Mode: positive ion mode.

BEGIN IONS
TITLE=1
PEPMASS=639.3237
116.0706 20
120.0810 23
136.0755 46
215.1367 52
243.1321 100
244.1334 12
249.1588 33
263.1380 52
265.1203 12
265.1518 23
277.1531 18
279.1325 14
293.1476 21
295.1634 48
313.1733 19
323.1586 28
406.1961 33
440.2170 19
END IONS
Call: Ion formula probably C30H47N4O11+. A better scan would help confirm this. Retention time: 210 s.
Structure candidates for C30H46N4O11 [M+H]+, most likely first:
CC(C)CC(NC(=O)C(NCC(=O)C(O)C(O)C(O)CO)C(C)O)C(=O)NC(Cc1ccccc1)C(=O)N1CCCC1C(=O)O (in silico): 0.07
CCC(C)C(NC(=O)C(NCC(=O)C(O)C(O)C(O)CO)C(C)O)C(=O)NC(Cc1ccccc1)C(=O)N1CCCC1C(=O)O (in silico): 0.04
something else: 0.89
Peaks:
116.0706 = C5H10NO2+
136.0755 = C8H10NO+
243.1321 = C11H19N2O4+
249.1588 = C14H21N2O2+
263.1380 = C14H19N2O3+
277.1531 = C15H21N2O3+
279.1325 = C14H19N2O4+
293.1476 = C15H21N2O4+
295.1634 = C15H23N2O4+
323.1586 = C16H23N2O5+
406.1961 = C20H28N3O6+

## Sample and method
Species: Mus musculus
Instrument: maXis
Preparation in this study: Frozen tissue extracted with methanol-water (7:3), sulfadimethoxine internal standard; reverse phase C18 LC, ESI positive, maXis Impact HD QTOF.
Extract: methanol-water (7:3)
Material: caecum
Background: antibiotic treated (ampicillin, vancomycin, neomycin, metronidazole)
Treatment: gavage of Taurocholic acid
Method: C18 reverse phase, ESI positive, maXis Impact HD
Health: healthy
Study: Antibiotic Mice All Tissue
